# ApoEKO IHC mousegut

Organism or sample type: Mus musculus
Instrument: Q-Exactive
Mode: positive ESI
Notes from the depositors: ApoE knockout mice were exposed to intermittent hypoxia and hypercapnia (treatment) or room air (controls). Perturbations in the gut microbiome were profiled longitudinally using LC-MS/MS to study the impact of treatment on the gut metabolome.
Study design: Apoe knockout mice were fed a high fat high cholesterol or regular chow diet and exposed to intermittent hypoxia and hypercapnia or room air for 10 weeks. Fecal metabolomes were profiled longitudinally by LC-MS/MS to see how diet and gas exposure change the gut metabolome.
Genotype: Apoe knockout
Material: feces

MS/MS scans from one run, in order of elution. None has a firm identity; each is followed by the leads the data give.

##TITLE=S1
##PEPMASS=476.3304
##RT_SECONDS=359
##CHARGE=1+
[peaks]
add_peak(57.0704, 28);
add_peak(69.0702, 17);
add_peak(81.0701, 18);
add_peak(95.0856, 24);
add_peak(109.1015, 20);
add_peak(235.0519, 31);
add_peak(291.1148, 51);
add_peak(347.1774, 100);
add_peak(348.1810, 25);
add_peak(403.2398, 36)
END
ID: Low-mass fragments fit 109.1015 C8H13+, 95.0856 C7H11+, 81.0701 C6H9+, 69.0702 C5H9+, 57.0704 C4H9+. No confident formula. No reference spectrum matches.

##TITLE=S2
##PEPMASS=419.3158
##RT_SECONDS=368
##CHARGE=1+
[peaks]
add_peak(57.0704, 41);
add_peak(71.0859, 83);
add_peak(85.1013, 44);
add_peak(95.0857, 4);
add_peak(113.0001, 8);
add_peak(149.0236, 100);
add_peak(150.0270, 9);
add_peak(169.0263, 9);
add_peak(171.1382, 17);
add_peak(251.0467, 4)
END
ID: Low-mass fragments fit 171.1382 C10H19O2+, 85.1013 C6H13+, 71.0859 C5H11+, 57.0704 C4H9+. Tentative formulas, best first: C26H43O4+ 0.80. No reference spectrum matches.

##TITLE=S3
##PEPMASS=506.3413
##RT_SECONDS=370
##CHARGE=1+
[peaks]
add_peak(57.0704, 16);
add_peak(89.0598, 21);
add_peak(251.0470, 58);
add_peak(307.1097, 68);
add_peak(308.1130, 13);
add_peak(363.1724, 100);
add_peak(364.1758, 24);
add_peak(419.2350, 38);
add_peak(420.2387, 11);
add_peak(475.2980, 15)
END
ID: Low-mass fragments fit 89.0598 C4H9O2+, 57.0704 C4H9+. No confident formula. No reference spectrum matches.

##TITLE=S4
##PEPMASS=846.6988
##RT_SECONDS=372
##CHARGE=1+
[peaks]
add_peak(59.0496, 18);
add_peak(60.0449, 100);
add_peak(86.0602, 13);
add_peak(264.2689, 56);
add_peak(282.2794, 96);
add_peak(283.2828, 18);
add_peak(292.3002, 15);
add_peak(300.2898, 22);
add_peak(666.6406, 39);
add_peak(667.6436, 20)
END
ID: Low-mass fragments fit 86.0602 C4H8NO+, 60.0449 C2H6NO+, 59.0496 C3H7O+. No confident formula. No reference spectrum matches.

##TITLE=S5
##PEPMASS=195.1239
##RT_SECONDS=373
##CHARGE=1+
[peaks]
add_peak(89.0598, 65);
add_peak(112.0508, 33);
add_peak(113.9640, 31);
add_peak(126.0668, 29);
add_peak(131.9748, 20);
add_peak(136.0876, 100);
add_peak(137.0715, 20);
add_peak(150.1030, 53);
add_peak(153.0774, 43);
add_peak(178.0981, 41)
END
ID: Mass differences fit NH3 to 178.0981, C3H6 to 153.0774, CH3NO to 150.1030. Ion formula probably C9H15N4O+. Another ion of the same compound would help confirm this.

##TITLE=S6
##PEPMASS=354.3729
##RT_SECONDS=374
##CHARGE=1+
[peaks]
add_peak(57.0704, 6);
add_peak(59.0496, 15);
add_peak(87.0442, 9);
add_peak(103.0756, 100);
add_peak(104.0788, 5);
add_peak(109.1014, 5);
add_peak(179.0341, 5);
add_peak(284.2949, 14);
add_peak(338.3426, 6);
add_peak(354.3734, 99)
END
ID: Low-mass fragments fit 109.1014 C8H13+, 103.0756 C5H11O2+, 87.0442 C4H7O2+, 59.0496 C3H7O+, 57.0704 C4H9+. No confident formula. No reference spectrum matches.

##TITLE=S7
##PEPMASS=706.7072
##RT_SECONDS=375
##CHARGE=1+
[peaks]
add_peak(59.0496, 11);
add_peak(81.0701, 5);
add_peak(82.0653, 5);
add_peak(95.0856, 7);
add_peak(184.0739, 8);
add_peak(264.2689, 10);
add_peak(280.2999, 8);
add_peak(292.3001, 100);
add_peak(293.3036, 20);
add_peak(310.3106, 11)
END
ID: Fragments: 310.3106 C20H40NO+, 292.3001 C20H38N+, 264.2689 C18H34N+, 59.0496 C3H7O+. Probably Cer 46:1;O2, C46H91NO3, as [M+H]+.

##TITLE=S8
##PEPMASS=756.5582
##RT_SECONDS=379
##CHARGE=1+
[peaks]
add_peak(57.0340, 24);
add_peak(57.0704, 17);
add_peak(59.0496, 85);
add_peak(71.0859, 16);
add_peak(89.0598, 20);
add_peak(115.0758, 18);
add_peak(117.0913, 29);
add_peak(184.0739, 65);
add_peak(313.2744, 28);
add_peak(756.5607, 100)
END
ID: Low-mass fragments fit 117.0913 C6H13O2+, 115.0758 C6H11O2+, 89.0598 C4H9O2+, 59.0496 C3H7O+, 57.0340 C3H5O+. Tentative formulas, best first: C49H74NO5+ 0.12. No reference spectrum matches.

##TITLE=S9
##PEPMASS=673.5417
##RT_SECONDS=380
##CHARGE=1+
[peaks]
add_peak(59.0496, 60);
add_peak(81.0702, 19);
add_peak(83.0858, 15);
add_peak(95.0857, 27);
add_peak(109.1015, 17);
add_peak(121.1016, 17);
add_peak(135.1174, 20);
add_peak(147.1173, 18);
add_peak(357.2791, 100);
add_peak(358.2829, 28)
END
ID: Ion C42H73O6+, likely [M+H]+ of C42H72O6; structure open.

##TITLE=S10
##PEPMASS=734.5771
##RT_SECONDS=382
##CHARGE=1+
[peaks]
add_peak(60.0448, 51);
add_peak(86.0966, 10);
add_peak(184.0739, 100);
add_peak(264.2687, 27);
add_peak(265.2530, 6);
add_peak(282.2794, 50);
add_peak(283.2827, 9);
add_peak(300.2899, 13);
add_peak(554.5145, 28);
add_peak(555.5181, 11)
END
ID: Mass differences fit C6H12O6 to 554.5145. Low-mass fragments fit 86.0966 C5H12N+, 60.0448 C2H6NO+. No confident formula. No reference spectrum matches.

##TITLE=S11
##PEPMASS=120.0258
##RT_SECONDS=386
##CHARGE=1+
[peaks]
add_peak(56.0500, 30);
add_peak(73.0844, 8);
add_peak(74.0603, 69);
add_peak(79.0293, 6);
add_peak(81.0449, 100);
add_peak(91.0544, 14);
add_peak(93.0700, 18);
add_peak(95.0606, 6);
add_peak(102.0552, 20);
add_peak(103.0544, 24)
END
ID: No confident formula. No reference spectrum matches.

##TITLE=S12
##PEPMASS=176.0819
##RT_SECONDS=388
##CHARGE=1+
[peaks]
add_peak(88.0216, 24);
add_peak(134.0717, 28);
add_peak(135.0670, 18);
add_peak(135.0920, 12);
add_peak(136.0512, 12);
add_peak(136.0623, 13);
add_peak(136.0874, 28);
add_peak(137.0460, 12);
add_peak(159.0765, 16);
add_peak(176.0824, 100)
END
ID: Mass differences fit C2H2O to 134.0717. Ion formula probably C9H10N3O+.

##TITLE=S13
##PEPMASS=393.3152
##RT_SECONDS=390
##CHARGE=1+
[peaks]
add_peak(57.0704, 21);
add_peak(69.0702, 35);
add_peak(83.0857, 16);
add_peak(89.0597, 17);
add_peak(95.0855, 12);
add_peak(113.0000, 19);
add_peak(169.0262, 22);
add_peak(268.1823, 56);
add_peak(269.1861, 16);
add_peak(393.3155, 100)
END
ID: Ion formula probably C28H41O+.

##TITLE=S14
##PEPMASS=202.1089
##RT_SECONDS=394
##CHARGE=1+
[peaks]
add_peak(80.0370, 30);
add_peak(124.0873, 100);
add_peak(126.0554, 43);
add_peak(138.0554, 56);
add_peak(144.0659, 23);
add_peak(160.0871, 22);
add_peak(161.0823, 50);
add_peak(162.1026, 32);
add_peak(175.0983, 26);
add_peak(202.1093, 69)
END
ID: Mass differences fit HCN to 175.0983. Ion formula probably C10H12N5+. This spectrum alone may not be enough to confirm it.

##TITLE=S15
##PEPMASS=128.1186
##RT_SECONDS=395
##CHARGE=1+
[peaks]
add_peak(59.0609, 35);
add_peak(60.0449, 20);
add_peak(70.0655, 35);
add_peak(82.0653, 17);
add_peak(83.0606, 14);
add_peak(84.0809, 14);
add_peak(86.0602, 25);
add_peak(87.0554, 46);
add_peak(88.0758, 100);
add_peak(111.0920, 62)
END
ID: Mass differences fit NH3 to 111.0920, C2H7N to 83.0606. Ion formula probably C6H14N3+. Another ion of the same compound would help confirm this.

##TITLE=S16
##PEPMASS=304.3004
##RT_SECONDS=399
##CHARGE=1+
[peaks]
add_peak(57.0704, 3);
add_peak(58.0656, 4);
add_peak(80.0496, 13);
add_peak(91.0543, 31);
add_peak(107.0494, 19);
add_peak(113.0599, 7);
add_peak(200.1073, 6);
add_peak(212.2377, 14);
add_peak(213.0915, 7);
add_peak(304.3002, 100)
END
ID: Fragments: 212.2377 C14H30N+, 91.0543 C7H7+. Tentatively Benzododecinium, CCCCCCCCCCCC[N+](C)(C)Cc1ccccc1 or a related isomer (C21H38N, [M]+).
Candidates for C21H38N [M]+, with the chance of each: Benzododecinium, CCCCCCCCCCCC[N+](C)(C)Cc1ccccc1: 57%; not listed: 43%

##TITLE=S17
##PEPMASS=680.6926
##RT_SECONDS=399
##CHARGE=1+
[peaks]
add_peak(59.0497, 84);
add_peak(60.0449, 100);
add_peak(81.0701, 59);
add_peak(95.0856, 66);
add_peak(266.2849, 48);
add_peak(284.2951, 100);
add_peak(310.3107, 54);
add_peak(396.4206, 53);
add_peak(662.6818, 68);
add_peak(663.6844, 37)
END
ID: Mass differences fit H2O to 662.6818. Fragments: 662.6818 C44H88NO2+, 284.2951 C18H38NO+, 95.0856 C7H11+, 81.0701 C6H9+, 60.0449 C2H6NO+, 59.0497 C3H7O+. A weak lead: Cer 44:0;O2, C44H89NO3, [M+H]+.

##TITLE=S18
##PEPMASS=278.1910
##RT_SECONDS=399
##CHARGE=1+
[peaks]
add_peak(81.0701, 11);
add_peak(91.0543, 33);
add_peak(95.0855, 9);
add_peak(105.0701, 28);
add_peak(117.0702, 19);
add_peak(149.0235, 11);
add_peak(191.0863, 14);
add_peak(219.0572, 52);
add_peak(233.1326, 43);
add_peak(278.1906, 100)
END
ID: Mass differences fit C2H7N to 233.1326. Peaks explained: 233.1326 C18H17+, 191.0863 C15H11+, 117.0702 C9H9+, 105.0701 C8H9+, 91.0543 C7H7+, 81.0701 C6H9+. Ion formula C20H24N+; adduct and structure open. Class: Dibenzocycloheptenes.

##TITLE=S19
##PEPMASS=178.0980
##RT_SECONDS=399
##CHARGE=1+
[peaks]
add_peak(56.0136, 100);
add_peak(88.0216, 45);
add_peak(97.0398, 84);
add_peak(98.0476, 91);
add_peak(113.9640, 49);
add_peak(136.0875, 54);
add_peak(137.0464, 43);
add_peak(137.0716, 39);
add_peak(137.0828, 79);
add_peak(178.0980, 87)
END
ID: Mass differences fit C2H2O to 136.0875. Ion formula probably C9H12N3O+. This spectrum alone may not be enough to confirm it.

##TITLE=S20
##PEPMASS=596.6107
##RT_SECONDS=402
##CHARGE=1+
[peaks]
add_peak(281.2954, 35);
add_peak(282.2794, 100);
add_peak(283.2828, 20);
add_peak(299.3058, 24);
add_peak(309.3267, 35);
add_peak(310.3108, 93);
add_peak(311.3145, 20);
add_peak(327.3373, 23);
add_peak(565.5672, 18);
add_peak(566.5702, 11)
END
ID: Assigned ions: 310.3108 C20H40NO+, 309.3267 C20H41N2+, 282.2794 C18H36NO+, 281.2954 C18H37N2+. Tentatively N-[2-(heptadecanoylamino)ethyl]octadecanamide, CCCCCCCCCCCCCCCCCC(=O)NCCNC(=O)CCCCCCCCCCCCCCCC or a related isomer (C37H74N2O2, [M+NH4]+).
Candidates for C37H74N2O2 [M+NH4]+, with the chance of each: N-[2-(heptadecanoylamino)ethyl]octadecanamide, CCCCCCCCCCCCCCCCCC(=O)NCCNC(=O)CCCCCCCCCCCCCCCC: 51%; not listed: 49%

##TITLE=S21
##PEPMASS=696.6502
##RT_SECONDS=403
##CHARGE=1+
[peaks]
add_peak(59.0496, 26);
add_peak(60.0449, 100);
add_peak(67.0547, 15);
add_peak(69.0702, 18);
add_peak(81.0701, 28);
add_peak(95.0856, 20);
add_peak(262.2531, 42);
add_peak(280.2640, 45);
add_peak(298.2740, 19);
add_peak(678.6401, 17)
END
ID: Mass differences fit H2O to 678.6401. Ion C43H86NO5+, likely [M+H]+ of C43H85NO5; structure open.

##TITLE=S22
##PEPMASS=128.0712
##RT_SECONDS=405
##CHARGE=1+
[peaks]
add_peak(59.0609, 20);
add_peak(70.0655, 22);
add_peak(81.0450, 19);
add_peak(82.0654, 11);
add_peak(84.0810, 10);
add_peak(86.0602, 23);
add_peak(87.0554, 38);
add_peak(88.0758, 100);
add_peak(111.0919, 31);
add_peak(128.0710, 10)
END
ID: Mass differences fit C2H2O to 86.0602, CO2 to 84.0810, CH2O2 to 82.0654. Peaks explained: 86.0602 C4H8NO+, 84.0810 C5H10N+, 82.0654 C5H8N+, 70.0655 C4H8N+. Ion formula probably C6H10NO2+.

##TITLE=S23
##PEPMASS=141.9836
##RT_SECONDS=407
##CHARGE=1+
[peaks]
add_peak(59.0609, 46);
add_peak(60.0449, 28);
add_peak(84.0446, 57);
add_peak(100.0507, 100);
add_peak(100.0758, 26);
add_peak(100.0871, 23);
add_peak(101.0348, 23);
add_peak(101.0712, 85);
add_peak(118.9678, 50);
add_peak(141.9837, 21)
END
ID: No confident formula. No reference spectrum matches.

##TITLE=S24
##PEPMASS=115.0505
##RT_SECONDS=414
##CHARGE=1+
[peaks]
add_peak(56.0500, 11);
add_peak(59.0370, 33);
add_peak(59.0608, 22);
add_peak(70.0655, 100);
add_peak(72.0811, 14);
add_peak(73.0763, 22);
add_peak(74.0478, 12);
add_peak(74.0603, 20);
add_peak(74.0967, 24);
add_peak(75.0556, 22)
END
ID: Ion formula probably C4H7N2O2+. This spectrum alone may not be enough to confirm it.

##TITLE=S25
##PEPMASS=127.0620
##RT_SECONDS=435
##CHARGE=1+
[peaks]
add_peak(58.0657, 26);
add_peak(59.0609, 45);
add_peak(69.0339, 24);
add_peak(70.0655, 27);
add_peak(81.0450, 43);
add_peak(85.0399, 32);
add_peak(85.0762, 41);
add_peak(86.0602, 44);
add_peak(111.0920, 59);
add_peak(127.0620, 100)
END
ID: Low-mass fragments fit 86.0602 C4H8NO+, 85.0399 C3H5N2O+, 81.0450 C4H5N2+, 70.0655 C4H8N+, 59.0609 C2H7N2+. No confident formula. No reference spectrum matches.

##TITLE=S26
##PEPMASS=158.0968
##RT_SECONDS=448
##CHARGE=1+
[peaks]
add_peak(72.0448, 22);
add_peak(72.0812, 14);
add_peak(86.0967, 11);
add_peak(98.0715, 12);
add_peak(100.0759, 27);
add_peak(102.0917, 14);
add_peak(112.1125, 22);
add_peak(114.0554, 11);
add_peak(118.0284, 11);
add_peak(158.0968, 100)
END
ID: Ion formula probably C11H12N+. This spectrum alone may not be enough to confirm it.

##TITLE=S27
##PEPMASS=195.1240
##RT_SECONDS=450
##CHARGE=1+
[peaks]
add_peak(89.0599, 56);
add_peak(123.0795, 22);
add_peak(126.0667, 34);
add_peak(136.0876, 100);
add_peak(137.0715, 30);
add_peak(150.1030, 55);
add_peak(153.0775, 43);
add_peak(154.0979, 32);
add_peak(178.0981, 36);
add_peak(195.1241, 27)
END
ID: Mass differences fit NH3 to 178.0981, C3H6 to 153.0775, CH3NO to 150.1030. Ion formula probably C9H15N4O+. Another ion of the same compound would help confirm this.

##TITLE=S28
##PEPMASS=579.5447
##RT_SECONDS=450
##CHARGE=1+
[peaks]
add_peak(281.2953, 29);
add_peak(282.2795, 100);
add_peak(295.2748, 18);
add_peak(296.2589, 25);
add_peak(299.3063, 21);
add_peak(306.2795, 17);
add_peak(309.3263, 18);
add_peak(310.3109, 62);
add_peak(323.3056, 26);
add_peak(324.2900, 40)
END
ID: Assigned ions: 324.2900 C20H38NO2+, 310.3109 C20H40NO+, 282.2795 C18H36NO+, 281.2953 C18H37N2+. Ion C36H71N2O3+, likely [M+H]+ of C36H70N2O3; structure open.
Candidates for C36H70N2O3 [M+H]+, with the chance of each: CCCCCCCCCCCCCCCC(=O)NCCN(C(C)=O)C(=O)CCCCCCCCCCCCCCC (in silico): 13%; CCCCCCCCCCCCCCCC(=O)N(CCNC(C)=O)C(=O)CCCCCCCCCCCCCCC (in silico): 3%; not listed: 84%

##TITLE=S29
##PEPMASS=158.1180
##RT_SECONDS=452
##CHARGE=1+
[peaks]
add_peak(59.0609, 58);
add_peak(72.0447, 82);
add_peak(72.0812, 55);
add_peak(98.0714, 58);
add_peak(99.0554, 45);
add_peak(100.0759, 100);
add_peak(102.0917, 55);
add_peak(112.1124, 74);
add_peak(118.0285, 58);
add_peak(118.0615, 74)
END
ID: Mass differences fit CH2O2 to 112.1124. Peaks explained: 112.1124 C7H14N+, 100.0759 C5H10NO+, 72.0812 C4H10N+, 72.0447 C3H6NO+. Ion C8H16NO2+, likely [M+H]+ of C8H15NO2; structure open.

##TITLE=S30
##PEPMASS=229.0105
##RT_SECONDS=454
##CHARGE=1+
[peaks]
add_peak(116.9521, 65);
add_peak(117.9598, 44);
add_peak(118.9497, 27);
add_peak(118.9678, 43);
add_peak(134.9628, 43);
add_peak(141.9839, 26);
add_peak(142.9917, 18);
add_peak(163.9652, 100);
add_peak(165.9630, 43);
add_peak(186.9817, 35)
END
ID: Likely inorganic or metal-containing ion.
